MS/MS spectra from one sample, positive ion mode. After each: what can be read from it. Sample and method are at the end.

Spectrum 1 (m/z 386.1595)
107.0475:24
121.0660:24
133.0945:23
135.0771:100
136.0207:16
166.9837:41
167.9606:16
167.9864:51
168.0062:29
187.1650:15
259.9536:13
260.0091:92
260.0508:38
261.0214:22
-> Best ion formula, uncertain: C21H24NO6+. Much of the strong signal is not assigned to this ion. Elutes at 458 s.

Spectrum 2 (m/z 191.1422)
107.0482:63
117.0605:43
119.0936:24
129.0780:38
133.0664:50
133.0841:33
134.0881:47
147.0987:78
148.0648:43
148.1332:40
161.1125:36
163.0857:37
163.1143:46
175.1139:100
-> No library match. No confident formula. Elutes at 461 s.

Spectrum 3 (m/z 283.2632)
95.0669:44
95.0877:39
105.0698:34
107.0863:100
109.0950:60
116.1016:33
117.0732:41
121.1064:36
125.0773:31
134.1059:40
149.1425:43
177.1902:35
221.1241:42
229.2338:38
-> Composition C18H35O2+; not identified further. Much of the strong signal is not assigned to this ion. Elutes at 471 s.

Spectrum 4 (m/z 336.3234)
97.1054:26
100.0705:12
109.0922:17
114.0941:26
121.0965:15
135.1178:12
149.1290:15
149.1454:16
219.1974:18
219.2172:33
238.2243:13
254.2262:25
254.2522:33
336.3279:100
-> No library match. No confident formula. Fragments with one fitting formula: 135.1178 C10H15+, 121.0965 C4H13N2O2+. Elutes at 475 s.

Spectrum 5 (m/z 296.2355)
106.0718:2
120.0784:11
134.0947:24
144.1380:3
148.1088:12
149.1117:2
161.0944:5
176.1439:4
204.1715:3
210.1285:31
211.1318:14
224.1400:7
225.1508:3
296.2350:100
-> Best ion formula, uncertain: C21H30N+. A better scan would help confirm this. Elutes at 477 s.

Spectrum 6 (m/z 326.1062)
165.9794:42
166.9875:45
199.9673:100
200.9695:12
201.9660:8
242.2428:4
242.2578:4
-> Best ion formula, uncertain: C16H24NS3+. Elutes at 487 s.

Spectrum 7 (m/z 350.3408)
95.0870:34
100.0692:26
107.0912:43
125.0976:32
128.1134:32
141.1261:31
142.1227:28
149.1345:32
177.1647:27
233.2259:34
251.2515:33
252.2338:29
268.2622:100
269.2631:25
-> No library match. No confident formula. Elutes at 489 s.

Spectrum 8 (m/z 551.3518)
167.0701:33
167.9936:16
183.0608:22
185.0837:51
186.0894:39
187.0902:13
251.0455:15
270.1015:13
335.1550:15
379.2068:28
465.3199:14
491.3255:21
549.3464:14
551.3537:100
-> Best ion formula, uncertain: C29H52NaO8+. A better scan would help confirm this. Elutes at 491 s.

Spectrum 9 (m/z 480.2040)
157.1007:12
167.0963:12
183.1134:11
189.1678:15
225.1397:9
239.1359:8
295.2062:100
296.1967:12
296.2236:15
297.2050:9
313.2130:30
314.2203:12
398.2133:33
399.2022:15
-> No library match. No confident formula. Elutes at 492 s.

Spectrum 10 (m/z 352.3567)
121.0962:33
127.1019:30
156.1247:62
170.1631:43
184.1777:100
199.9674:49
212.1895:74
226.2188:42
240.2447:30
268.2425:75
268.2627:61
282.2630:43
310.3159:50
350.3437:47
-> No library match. No confident formula. Fragments with one fitting formula: 121.0962 C4H13N2O2+. Elutes at 501 s.

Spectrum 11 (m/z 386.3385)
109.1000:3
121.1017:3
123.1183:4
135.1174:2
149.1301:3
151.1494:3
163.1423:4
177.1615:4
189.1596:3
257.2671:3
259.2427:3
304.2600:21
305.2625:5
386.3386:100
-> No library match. No confident formula. Fragments with one fitting formula: 151.1494 C11H19+, 135.1174 C10H15+, 121.1017 C9H13+. Elutes at 501 s.

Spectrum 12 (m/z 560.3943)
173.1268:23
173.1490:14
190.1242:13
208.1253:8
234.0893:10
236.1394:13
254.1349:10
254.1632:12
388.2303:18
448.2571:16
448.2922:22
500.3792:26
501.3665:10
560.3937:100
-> Best ion formula, uncertain: C31H55NNaO6+. A better scan would help confirm this. Elutes at 506 s.

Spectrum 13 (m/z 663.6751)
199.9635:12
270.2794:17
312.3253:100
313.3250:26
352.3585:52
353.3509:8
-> Best ion formula, uncertain: C43H87N2O2+. Elutes at 511 s.
Ranked candidates for C43H86N2O2 [M+H]+: N-[1-(icosanoylamino)propyl]icosanamide, CCCCCCCCCCCCCCCCCCCC(=O)NC(CC)NC(=O)CCCCCCCCCCCCCCCCCCC, p=0.42 | something else, p=0.58

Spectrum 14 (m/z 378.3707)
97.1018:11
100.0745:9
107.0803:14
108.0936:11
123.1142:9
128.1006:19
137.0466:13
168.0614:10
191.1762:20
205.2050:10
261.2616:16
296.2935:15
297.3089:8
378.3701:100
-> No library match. No confident formula. Fragments with one fitting formula: 107.0803 C3H11N2O2+, 97.1018 C7H13+. Elutes at 518 s.

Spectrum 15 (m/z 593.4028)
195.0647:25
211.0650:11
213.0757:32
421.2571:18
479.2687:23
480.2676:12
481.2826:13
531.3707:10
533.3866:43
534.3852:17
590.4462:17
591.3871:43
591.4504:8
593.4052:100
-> Composition C32H58NaO8+; not identified further. Elutes at 524 s.

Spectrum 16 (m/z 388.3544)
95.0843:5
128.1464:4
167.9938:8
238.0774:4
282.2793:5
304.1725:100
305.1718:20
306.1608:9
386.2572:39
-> Composition C24H47NNaO+; not identified further. Another ion of the same compound would help confirm this. Much of the strong signal is not assigned to this ion. Elutes at 530 s.

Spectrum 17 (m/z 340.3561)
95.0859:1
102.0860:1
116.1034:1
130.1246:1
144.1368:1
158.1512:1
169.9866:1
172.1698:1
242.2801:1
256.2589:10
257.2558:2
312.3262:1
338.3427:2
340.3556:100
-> Composition C22H46NO+; not identified further. Elutes at 534 s.

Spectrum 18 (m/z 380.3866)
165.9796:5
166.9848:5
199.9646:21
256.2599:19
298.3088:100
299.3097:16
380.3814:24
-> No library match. Tentative formulas, best first: C25H50NO+ (score 0.30, explains 32%). Elutes at 545 s.

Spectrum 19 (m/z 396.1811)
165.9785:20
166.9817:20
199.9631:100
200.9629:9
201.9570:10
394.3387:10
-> Likely formula C21H33NS3 ([M+H]+, ion C21H34NS3+). Elutes at 545 s.

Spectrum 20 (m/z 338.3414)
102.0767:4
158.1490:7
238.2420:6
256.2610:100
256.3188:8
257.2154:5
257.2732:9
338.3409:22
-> Best ion formula, uncertain: C22H44NO+. A better scan would help confirm this. Elutes at 546 s.

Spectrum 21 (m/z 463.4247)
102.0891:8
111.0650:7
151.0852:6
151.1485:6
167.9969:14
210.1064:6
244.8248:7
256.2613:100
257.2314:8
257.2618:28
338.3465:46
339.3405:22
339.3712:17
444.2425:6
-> Best ion formula, uncertain: C29H55N2O2+. A better scan would help confirm this. Elutes at 550 s.

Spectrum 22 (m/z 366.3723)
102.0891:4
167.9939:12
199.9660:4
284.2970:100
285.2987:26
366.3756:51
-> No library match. Tentative formulas, best first: C24H48NO+ (score 0.46, explains 36%). Elutes at 552 s.

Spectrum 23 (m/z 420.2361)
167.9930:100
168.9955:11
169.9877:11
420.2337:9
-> Likely formula C24H37NOS2 ([M+H]+, ion C24H38NOS2+). Elutes at 553 s.
Ranked candidates for C24H37NOS2 [M+H]+: CCCCCCCCCCCCCCCCC(=O)Sc1nc2ccccc2s1 (in silico), p=0.20 | something else, p=0.80

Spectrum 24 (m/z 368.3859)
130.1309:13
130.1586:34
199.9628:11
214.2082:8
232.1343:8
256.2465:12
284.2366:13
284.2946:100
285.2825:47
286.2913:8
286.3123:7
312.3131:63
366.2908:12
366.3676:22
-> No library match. No confident formula. Fragments with one fitting formula: 130.1586 C8H20N+. Elutes at 563 s.

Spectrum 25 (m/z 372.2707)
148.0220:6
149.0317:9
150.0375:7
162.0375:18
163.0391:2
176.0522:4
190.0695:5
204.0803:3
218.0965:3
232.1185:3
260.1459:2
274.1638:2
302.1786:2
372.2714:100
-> [M+H]+ of C24H37NS; probably 2-[(Z)-heptadec-8-enyl]-1,3-benzothiazole, CCCCCCCCC=CCCCCCCCc1nc2ccccc2s1 or a near isomer. Likely class: Benzothiazoles. Elutes at 564 s.
Ranked candidates for C24H37NS [M+H]+: 2-[(Z)-heptadec-8-enyl]-1,3-benzothiazole, CCCCCCCCC=CCCCCCCCc1nc2ccccc2s1, p=0.74 | something else, p=0.26

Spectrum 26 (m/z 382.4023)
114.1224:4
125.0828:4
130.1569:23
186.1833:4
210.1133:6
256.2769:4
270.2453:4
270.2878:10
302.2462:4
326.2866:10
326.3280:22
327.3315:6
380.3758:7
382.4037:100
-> Best ion formula, uncertain: C25H52NO+. A better scan would help confirm this. Elutes at 569 s.

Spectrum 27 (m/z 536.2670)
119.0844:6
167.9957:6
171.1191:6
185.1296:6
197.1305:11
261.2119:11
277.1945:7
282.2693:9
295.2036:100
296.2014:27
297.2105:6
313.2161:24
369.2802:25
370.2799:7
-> Best ion formula, uncertain: C28H42NO7S+. Elutes at 574 s.

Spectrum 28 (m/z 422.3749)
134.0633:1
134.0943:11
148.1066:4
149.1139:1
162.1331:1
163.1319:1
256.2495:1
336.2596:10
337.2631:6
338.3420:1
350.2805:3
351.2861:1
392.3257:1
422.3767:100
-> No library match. No confident formula. Fragments with one fitting formula: 163.1319 C8H19O3+. Elutes at 575 s.

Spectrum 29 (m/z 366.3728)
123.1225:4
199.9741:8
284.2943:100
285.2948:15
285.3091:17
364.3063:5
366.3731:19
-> Best ion formula, uncertain: C24H48NO+. Elutes at 578 s.

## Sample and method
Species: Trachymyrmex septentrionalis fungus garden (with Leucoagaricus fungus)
MS platform: maXis
Method: UPLC C18 reversed phase, maXis Q-TOF, ESI positive
Health: healthy
Material: fungus garden
Extract: dichloromethane-methanol 2:1
Latitude and longitude as deposited: 34.39 N, 79.00 W
Setting: North Carolina (colony collection site)
Study: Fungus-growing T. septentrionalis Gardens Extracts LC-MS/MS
